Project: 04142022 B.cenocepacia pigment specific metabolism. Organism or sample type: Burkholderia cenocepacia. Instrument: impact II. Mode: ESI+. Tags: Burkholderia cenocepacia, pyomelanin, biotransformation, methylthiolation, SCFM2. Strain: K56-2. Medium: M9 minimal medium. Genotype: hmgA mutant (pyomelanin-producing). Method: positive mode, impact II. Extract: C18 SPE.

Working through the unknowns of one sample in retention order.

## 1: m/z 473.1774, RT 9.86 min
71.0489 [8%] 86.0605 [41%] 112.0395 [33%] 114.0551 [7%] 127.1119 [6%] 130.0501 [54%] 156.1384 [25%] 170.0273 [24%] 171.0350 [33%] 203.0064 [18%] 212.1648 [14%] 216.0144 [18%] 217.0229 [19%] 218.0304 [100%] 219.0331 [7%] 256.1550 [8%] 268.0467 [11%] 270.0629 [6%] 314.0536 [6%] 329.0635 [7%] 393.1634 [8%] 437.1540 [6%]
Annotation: Small ions: 156.1384 C9H18NO+, 130.0501 C5H8NO3+, 127.1119 C8H15O+, 114.0551 C5H8NO2+, 112.0395 C5H6NO2+, 86.0605 C4H8NO+.

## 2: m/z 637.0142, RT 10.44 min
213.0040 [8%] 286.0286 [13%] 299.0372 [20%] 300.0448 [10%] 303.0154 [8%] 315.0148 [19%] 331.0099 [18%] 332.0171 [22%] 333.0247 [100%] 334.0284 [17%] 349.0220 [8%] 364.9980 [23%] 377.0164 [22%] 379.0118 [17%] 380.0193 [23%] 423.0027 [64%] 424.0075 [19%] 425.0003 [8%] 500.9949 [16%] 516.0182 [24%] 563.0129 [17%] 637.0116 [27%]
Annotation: Mass differences fit C2H2O3 to 563.0129. Tentative formulas, best first: C22H21O18S2+ (100% of fragment height). Top candidate: [M+H]+ of C22H20O18S2. Under C22H21O18S2+: fragments: 563.0129 C20H19O15S2+, 379.0118 C16H11O9S+, 349.0220 C12H13O10S+, 299.0372 C16H11O4S+, 213.0040 C9H9O2S2+.

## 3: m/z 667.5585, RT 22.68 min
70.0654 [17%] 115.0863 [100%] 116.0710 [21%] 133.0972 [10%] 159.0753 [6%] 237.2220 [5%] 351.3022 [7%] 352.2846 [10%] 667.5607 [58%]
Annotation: Ion formula probably C39H75N2O6+. Class: Carboxylic acids and derivatives.
